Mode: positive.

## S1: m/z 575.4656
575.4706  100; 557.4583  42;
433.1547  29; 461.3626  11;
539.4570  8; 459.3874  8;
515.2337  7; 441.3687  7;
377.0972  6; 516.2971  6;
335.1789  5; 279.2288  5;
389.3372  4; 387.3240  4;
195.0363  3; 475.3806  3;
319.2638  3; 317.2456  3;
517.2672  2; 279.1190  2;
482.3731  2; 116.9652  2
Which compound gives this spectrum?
Best ion formula, uncertain: C36H63O5+. Retention time: 180 s.

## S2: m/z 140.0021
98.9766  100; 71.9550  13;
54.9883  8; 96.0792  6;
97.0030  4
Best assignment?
Likely inorganic or metal-containing ion. Retention time: 184 s.

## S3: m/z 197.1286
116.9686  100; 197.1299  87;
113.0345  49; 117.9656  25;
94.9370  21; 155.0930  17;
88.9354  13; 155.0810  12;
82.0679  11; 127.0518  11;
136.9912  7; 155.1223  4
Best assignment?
Best ion formula, uncertain: C10H17N2O2+. The call may need more than this one scan. Retention time: 184 s.

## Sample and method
Source given for the study: Homo sapiens/Rattus norvegicus
Method: QTOF positive mode
Title: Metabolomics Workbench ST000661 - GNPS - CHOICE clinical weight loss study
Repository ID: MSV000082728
